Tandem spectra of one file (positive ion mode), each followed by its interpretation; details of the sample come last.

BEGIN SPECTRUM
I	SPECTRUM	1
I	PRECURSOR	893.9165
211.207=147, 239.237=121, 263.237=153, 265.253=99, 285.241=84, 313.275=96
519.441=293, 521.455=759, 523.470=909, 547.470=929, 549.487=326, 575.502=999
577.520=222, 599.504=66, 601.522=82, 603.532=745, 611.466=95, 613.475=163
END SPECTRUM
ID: No confident formula. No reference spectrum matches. Eluted at 10.1 min.

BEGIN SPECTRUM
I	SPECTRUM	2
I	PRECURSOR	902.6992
263.237=41 [C18H31O+], 264.241=31, 578.521=33, 599.503=154 [C39H67O4+], 600.507=457, 601.513=677
602.522=884, 603.527=999, 604.537=912, 605.540=779, 606.552=39, 607.556=37
628.538=63, 629.542=76, 867.771=69, 884.778=70, 885.781=563, 899.938=64
END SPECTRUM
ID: Tentatively the lipid PC O-46:7 (C54H96NO7P, [M+H]+). The call may need more than this one scan. (p = 0.53). Eluted at 10.5 min.

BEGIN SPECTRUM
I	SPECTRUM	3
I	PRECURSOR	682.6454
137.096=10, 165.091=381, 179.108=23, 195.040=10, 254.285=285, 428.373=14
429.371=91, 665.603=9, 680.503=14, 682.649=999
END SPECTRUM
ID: Candidate ion formulas, none certain: C46H84NO2+ 0.27; C41H84N3O4+ 0.15. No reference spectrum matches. Eluted at 10.6 min.

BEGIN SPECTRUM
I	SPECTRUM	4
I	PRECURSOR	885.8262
339.289=27, 341.306=81 [C21H41O3+], 509.472=25, 527.480=125 [C36H63O2+], 529.496=27, 545.492=118 [C36H65O3+]
588.542=31, 601.519=999 [C39H69O4+], 603.534=559 [C39H71O4+], 605.550=233 [C39H73O4+], 629.549=55 [C41H73O4+], 787.713=29
867.779=360, 868.780=30, 882.979=46
END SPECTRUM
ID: Ion C58H109O5+, likely [M+H]+ of C58H108O5; structure open. Class: Glycerolipids. (p = 0.76). Eluted at 10.6 min.

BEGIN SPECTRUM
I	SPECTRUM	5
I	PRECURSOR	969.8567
599.500=28 [C34H67N2O6+], 600.509=77, 601.515=22, 602.535=20 [C35H72NO6+], 617.544=19 [C35H73N2O6+], 621.583=42 [C40H77O4+]
622.579=23 [C39H76NO4+], 628.540=16, 644.576=20 [C42H76O4+•], 653.550=17, 670.587=48, 671.592=63 [C39H79N2O6+]
672.599=112, 884.774=87 [C56H102NO6+ (loss of C5H11N)], 918.733=34, 952.838=80 [C61H110NO6+ (loss of NH3)], 966.808=18, 969.859=999 [C61H113N2O6+ (precursor)]
END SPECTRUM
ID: Ion formula probably C61H113N2O6+. Another ion of the same compound would help confirm this. (p = 0.81). Eluted at 10.7 min.

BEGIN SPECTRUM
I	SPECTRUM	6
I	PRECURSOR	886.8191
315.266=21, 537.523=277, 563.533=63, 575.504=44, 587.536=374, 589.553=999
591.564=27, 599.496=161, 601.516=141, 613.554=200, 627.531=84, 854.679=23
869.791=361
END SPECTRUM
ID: Ion formula probably C57H108NO5+. Another ion of the same compound would help confirm this. Eluted at 10.8 min.

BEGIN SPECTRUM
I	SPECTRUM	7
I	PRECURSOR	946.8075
265.253=136 [C18H33O+], 339.288=125, 491.374=254, 493.388=195, 575.499=239 [C35H68NaO4+], 577.516=261 [C35H70NaO4+]
601.517=829 [C37H70NaO4+], 603.529=887, 605.544=704, 613.486=156, 615.499=120 [C37H68NaO5+], 631.563=830 [C39H76NaO4+]
633.578=999 [C39H78NaO4+], 635.594=489 [C39H80NaO4+], 647.595=331, 648.600=136, 649.601=205, 659.594=394 [C41H80NaO4+]
END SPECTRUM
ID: Ion formula probably C56H109NNaO8+. Another ion of the same compound would help confirm this. (p = 0.72). Eluted at 11.0 min.

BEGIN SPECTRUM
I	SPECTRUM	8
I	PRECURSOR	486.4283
116.968=71, 116.980=32, 165.092=999 [C10H13O2+], 180.104=54, 195.037=79, 429.369=291
444.383=63 [C29H50NO2+ (loss of C3H6)], 444.405=42, 486.431=469 [C32H56NO2+ (precursor)]
END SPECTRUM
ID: Ion formula probably C32H56NO2+. A better scan would help confirm this. (p = 0.90). Eluted at 11.4 min.

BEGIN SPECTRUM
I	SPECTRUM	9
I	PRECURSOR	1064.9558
575.500=12, 601.518=19 [C39H69O4+], 603.531=133, 625.516=13, 631.571=19, 651.532=69
687.626=21 [C45H83O4+], 689.645=23 [C45H85O4+], 713.645=42 [C47H85O4+], 715.659=275 [C47H87O4+], 717.671=81, 741.684=25
743.689=50 [C49H91O4+], 767.686=69, 769.706=21 [C51H93O4+], 997.914=13 [C65H121O6+ (loss of C4H5N)], 1047.929=90 [C69H123O6+ (loss of NH3)], 1064.954=999 [C69H126NO6+ (precursor)]
END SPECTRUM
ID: Ion C69H126NO6+, likely [M+NH4]+ of C69H122O6; structure open. A better scan would help confirm this. (p = 0.78). Eluted at 11.5 min.

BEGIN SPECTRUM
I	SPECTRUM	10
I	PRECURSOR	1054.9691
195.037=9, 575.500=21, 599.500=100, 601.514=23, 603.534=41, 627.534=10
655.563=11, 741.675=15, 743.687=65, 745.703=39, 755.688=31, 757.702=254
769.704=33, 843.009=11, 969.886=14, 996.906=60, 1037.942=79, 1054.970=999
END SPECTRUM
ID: Ion formula C68H128NO6+; adduct and structure open. Eluted at 11.8 min.

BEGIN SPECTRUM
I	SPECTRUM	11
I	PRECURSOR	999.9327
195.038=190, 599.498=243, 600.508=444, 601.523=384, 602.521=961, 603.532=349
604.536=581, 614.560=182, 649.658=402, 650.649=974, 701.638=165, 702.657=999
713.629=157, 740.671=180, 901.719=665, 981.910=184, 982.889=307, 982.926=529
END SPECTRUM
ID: Ion formula probably C65H123O6+. Eluted at 12.0 min.

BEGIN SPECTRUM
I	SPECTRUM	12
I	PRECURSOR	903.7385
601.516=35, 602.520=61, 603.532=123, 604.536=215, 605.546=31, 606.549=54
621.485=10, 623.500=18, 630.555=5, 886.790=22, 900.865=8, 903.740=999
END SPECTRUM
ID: Ion formula C57H100NaO6+; adduct and structure open. Another ion of the same compound would help confirm this. Eluted at 12.1 min.

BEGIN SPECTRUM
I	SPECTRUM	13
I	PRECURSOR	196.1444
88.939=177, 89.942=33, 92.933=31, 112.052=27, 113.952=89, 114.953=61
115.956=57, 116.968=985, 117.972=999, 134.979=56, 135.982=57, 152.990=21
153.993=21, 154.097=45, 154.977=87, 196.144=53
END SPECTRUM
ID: Ion formula probably C10H18N3O+. Another ion of the same compound would help confirm this. Much of the strong signal is not assigned to this ion. Eluted at 13.5 min.

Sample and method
Species named by the depositors: Homo sapiens/Rattus norvegicus
Method: QTOF positive mode
Project: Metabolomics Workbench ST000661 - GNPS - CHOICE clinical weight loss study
